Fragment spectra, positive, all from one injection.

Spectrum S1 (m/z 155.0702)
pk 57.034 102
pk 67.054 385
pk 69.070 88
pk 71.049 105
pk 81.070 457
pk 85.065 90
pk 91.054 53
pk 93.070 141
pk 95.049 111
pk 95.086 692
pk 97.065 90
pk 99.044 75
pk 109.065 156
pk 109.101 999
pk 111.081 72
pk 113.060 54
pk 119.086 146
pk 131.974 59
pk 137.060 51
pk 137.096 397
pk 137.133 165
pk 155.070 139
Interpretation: Likely formula C8H10O3 ([M+H]+, ion C8H11O3+). Confidence 0.78. tR 12.0 min.
Peaks:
  57.034 C3H5O+ loss of C5H6O2
  67.054 C5H7+ loss of C3H4O3
  69.070 C5H9+ loss of C3H2O3
  71.049 C4H7O+ loss of C4H4O2
  81.070 C6H9+ loss of C2H2O3
  85.065 C5H9O+ loss of C3H2O2
  91.054 C7H7+ loss of CH2O2 + H2O
  93.070 C7H9+ loss of CH2O3
  95.049 C6H7O+ loss of C2H4O2
  97.065 C6H9O+ loss of C2H2O2
  99.044 C5H7O2+ loss of C3H4O
  109.065 C7H9O+ loss of CH2O2
  111.081 C7H11O+ loss of CO2
  113.060 C6H9O2+ loss of C2H2O
  137.060 C8H9O2+ loss of H2O
  155.070 C8H11O3+ (precursor)

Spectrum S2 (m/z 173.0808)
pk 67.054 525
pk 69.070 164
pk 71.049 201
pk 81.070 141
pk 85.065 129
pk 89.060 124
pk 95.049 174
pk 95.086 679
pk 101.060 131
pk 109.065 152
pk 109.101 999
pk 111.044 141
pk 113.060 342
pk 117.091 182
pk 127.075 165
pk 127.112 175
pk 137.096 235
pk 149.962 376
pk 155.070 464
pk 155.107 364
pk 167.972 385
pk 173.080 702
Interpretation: Composition C8H13O4+; not identified further. Confidence 0.99. tR 12.0 min.
Peaks:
  67.054 C5H7+ loss of C3H6O4
  69.070 C5H9+ loss of C3H4O4
  71.049 C4H7O+ loss of C4H6O3
  81.070 C6H9+ loss of C2H4O4
  85.065 C5H9O+ loss of C3H4O3
  89.060 C4H9O2+ loss of C4H4O2
  95.049 C6H7O+ loss of C2H6O3
  95.086 C7H11+ loss of CH2O4
  101.060 C5H9O2+ loss of C3H4O2
  109.065 C7H9O+ loss of CH2O2 + H2O
  111.044 C6H7O2+ loss of C2H6O2
  113.060 C6H9O2+ loss of C2H4O2
  117.091 C6H13O2+ loss of C2O2
  127.075 C7H11O2+ loss of CH2O2
  155.070 C8H11O3+ loss of H2O
  173.080 C8H13O4+ (precursor)

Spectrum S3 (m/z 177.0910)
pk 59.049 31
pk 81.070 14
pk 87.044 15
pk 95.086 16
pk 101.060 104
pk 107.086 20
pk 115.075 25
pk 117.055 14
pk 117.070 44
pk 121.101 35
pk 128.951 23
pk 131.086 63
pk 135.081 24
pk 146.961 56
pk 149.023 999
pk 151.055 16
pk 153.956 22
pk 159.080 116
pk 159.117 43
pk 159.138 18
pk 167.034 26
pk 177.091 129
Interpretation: Composition C11H13O2+; not identified further. Some main peaks are unassigned, so the spectrum may be mixed. tR 12.2 min.

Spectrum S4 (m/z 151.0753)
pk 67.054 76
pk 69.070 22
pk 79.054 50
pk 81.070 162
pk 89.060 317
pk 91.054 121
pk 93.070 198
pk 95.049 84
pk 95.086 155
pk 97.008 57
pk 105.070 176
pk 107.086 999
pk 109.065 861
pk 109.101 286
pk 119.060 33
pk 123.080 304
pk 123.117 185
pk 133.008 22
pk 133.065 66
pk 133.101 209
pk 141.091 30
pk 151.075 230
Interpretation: Likely formula C9H10O2 ([M+H]+, ion C9H11O2+). Confidence 0.80. tR 12.3 min.
Peaks:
  67.054 C5H7+ loss of C4H4O2
  79.054 C6H7+ loss of C3H4O2
  81.070 C6H9+ loss of C3H2O2
  91.054 C7H7+ loss of C2H4O2
  93.070 C7H9+ loss of C2H2O2
  95.049 C6H7O+ loss of C3H4O
  95.086 C7H11+ loss of C2O2
  105.070 C8H9+ loss of CH2O2
  107.086 C8H11+ loss of CO2
  109.065 C7H9O+ loss of C2H2O
  123.080 C8H11O+ loss of CO
  133.065 C9H9O+ loss of H2O
  151.075 C9H11O2+ (precursor)

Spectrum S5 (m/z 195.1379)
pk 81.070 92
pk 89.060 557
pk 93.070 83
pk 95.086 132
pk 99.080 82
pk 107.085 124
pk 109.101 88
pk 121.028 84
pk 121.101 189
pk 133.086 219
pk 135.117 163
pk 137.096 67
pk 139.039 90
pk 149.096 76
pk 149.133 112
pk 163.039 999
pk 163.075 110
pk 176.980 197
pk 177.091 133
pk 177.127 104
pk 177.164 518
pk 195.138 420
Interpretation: Likely formula C12H18O2 ([M+H]+, ion C12H19O2+). tR 12.3 min.

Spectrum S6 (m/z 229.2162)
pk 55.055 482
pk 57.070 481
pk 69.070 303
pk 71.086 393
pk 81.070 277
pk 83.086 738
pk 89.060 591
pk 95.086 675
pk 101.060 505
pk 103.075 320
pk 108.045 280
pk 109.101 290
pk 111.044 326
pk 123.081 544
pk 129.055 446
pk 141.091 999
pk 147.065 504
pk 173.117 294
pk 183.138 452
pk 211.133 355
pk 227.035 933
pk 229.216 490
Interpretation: Likely formula C14H28O2 ([M+H]+, ion C14H29O2+). Confidence 0.94. tR 12.4 min.
Peaks:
  55.055 C4H7+ loss of C10H22O2
  57.070 C4H9+ loss of C10H20O2
  69.070 C5H9+ loss of C9H20O2
  71.086 C5H11+ loss of C9H18O2
  81.070 C6H9+ loss of C8H20O2
  83.086 C6H11+ loss of C8H18O2
  95.086 C7H11+ loss of C7H18O2
  101.060 C5H9O2+ loss of C9H20
  103.075 C5H11O2+ loss of C9H18
  109.101 C8H13+ loss of C6H16O2
  229.216 C14H29O2+ (precursor)

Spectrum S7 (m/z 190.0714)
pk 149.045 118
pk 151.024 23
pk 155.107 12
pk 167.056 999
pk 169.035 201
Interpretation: Likely siloxane background ion. Confidence 0.95. tR 12.4 min.

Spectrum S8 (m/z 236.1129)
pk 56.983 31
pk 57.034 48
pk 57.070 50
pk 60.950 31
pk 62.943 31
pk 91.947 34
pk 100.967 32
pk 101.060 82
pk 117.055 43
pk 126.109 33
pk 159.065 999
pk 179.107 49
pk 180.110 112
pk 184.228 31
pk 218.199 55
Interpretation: [M+NH4]+ of C9H14O6; a weak lead is triacetin, CC(=O)OCC(COC(C)=O)OC(C)=O or something close to it. Confidence 0.62. tR 12.4 min.
Structure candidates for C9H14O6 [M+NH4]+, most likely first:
  triacetin, CC(=O)OCC(COC(C)=O)OC(C)=O 0.38
  1,1-diacetyloxypropan-2-yl acetate, CC(=O)OC(C)C(OC(C)=O)OC(C)=O 0.08
  something else 0.54
Peaks:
  57.034 C3H5O+ loss of C6H13NO5
  57.070 C4H9+ loss of C5H9NO6
  101.060 C5H9O2+ loss of C4H9NO4
  117.055 C5H9O3+ loss of C4H9NO3
  159.065 C7H11O4+ loss of C2H7NO2

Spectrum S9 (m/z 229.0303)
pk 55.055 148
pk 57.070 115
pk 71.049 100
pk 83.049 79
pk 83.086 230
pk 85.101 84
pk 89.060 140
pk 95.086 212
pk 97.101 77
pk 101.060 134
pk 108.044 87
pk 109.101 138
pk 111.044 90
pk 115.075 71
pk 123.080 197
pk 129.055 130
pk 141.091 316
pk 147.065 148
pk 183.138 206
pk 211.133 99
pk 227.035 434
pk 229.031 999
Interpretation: By mass alone: 129.055 C6H9O3+, 101.060 C5H9O2+, 89.060 C4H9O2+, 71.049 C4H7O+. Possible markers: 89.060 (polyethylene glycol unit). No confident formula. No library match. tR 12.5 min.

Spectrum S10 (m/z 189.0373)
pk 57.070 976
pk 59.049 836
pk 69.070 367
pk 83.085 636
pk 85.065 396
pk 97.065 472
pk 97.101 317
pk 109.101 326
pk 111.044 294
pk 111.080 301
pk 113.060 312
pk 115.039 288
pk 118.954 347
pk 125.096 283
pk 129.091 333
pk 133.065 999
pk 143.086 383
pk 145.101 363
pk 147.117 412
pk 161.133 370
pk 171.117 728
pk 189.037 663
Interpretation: By mass alone: 113.060 C6H9O2+, 111.044 C6H7O2+, 59.049 C3H7O+. Candidate ion formulas, none certain: C11H9OS+, score 0.27. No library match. tR 12.5 min.

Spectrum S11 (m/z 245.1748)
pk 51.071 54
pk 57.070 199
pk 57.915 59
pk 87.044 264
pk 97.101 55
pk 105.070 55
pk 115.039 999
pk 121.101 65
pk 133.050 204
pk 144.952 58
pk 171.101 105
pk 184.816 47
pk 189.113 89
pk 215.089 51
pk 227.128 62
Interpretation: Likely formula C13H24O4 ([M+H]+, ion C13H25O4+). Likely class: Fatty Acyls. Confidence 0.78. tR 12.7 min.
Peaks:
  57.070 C4H9+ loss of C9H16O4
  87.044 C4H7O2+ loss of C9H18O2
  97.101 C7H13+ loss of C6H12O4
  105.070 C8H9+ loss of C5H16O4
  115.039 C5H7O3+ loss of C8H18O
  121.101 C9H13+ loss of C4H12O4
  133.050 C5H9O4+ loss of C8H16
  171.101 C9H15O3+ loss of C4H10O
  189.113 C9H17O4+ loss of C4H8

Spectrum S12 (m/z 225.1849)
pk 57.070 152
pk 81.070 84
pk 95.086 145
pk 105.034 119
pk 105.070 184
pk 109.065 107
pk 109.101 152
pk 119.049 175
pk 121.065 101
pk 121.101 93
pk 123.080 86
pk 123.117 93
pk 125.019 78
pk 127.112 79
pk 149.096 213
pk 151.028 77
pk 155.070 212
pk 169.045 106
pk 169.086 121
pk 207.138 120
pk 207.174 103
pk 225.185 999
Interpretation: Composition C14H25O2+; not identified further. Confidence 0.96. tR 12.8 min.
Peaks:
  57.070 C4H9+ loss of C10H16O2
  81.070 C6H9+ loss of C8H16O2
  95.086 C7H11+ loss of C7H14O2
  105.070 C8H9+ loss of C6H16O2
  109.065 C7H9O+ loss of C7H16O
  109.101 C8H13+ loss of C6H12O2
  121.065 C8H9O+ loss of C6H16O
  121.101 C9H13+ loss of C5H12O2
  123.080 C8H11O+ loss of C6H14O
  123.117 C9H15+ loss of C5H10O2
  127.112 C8H15O+ loss of C6H10O
  207.174 C14H23O+ loss of H2O
  225.185 C14H25O2+ (precursor)

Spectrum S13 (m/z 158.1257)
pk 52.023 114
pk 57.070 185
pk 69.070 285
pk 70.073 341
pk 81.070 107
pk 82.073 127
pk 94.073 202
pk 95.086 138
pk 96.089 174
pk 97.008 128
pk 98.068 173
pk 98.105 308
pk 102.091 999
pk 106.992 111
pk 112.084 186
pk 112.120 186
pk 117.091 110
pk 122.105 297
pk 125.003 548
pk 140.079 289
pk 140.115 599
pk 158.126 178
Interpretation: Composition C9H17O2+; not identified further. The selected precursor is its M+1 isotope peak. tR 12.8 min.

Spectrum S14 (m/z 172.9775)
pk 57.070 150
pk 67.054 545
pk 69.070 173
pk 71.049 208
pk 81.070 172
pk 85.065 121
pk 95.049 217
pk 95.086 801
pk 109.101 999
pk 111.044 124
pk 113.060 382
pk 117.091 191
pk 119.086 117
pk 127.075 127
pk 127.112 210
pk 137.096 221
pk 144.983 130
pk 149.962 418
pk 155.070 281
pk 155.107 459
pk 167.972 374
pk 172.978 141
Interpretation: Precursor loses CO to 144.983. No confident formula. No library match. tR 12.8 min.

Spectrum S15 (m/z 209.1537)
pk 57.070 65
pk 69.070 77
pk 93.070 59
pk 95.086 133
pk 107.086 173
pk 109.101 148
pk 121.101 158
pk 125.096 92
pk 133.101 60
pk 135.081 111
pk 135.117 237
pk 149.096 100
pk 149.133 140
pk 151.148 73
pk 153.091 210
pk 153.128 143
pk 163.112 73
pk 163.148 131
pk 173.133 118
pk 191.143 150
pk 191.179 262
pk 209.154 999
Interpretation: Composition C13H21O2+; not identified further. Confidence 1.00. tR 12.8 min.
Peaks:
  57.070 C4H9+ loss of C9H12O2
  69.070 C5H9+ loss of C8H12O2
  93.070 C7H9+ loss of C6H12O2
  95.086 C7H11+ loss of C6H10O2
  107.086 C8H11+ loss of C5H10O2
  109.101 C8H13+ loss of C5H8O2
  121.101 C9H13+ loss of C4H8O2
  125.096 C8H13O+ loss of C5H8O
  133.101 C10H13+ loss of C3H8O2
  135.081 C9H11O+ loss of C4H10O
  135.117 C10H15+ loss of C3H6O2
  149.096 C10H13O+ loss of C3H8O
  149.133 C11H17+ loss of C2H4O2
  151.148 C11H19+ loss of C2H2O2
  153.091 C9H13O2+ loss of C4H8
  153.128 C10H17O+ loss of C3H4O
  163.112 C11H15O+ loss of C2H6O
  163.148 C12H19+ loss of CH2O2
  173.133 C13H17+ loss of 2 H2O
  191.143 C13H19O+ loss of H2O
  209.154 C13H21O2+ (precursor)

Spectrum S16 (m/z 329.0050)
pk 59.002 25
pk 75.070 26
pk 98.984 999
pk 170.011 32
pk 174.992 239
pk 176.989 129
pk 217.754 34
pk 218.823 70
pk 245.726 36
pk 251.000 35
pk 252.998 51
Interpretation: Tentative composition C9H19Cl3O4P+. Likely class: Organic phosphoric acids and derivatives. The selected precursor is its M+2 isotope peak. Confidence 0.83. tR 12.9 min.

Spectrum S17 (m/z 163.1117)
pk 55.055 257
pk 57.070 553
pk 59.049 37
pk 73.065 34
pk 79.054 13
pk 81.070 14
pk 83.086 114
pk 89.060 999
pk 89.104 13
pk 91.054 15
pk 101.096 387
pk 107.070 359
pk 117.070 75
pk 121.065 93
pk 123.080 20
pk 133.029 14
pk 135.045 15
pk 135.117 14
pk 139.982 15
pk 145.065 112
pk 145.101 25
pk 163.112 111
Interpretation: Composition C11H15O+; not identified further. tR 13.1 min.

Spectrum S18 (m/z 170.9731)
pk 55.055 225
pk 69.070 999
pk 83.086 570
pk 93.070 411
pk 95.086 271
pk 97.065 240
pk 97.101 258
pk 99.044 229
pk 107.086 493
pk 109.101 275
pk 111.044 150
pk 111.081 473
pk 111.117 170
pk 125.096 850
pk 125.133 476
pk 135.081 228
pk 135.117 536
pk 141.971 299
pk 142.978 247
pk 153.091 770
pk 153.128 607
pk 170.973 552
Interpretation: Precursor loses CO to 142.978. No confident formula. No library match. tR 13.1 min.

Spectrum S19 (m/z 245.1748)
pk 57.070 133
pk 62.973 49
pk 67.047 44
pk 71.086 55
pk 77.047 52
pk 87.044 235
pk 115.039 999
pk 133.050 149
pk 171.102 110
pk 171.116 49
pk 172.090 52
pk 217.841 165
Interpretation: Likely formula C13H24O4 ([M+H]+, ion C13H25O4+). Confidence 0.78. tR 13.1 min.
Peaks:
  57.070 C4H9+ loss of C9H16O4
  71.086 C5H11+ loss of C8H14O4
  87.044 C4H7O2+ loss of C9H18O2
  115.039 C5H7O3+ loss of C8H18O
  133.050 C5H9O4+ loss of C8H16
  171.102 C9H15O3+ loss of C4H10O

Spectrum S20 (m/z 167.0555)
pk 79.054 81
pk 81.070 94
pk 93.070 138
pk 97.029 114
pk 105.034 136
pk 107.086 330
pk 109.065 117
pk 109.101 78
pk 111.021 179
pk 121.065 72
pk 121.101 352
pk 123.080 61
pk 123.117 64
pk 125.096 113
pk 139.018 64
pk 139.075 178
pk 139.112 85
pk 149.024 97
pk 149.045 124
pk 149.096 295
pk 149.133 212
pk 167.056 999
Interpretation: Precursor loses H2O to 149.045. No confident formula. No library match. tR 13.1 min.

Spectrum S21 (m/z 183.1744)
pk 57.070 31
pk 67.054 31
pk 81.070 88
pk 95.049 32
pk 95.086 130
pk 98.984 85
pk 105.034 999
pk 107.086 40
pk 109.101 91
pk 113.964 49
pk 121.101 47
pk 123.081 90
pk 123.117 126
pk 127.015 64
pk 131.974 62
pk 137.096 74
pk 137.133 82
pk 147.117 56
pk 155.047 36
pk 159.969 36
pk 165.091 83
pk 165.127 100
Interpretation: Likely formula C12H22O ([M+H]+, ion C12H23O+). Some main peaks are unassigned, so the spectrum may be mixed. tR 13.1 min.

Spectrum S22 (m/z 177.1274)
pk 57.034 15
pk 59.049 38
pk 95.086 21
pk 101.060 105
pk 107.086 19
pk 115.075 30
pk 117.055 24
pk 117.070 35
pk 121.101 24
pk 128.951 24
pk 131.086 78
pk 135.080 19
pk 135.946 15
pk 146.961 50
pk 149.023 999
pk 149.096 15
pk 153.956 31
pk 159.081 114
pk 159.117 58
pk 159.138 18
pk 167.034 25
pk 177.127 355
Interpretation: Tentative composition C12H17O+. This ion alone may not settle the call. Some main peaks are unassigned, so the spectrum may be mixed. tR 13.4 min.

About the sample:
Instrument: Q Exactive HF
Sample: method: positive mode LC-MS/MS, Q Exactive HF; run type: blank
Study: DOM Interlab-LCMS 2021 - Lab24
Tags: InterLab Study, DOM
MassIVE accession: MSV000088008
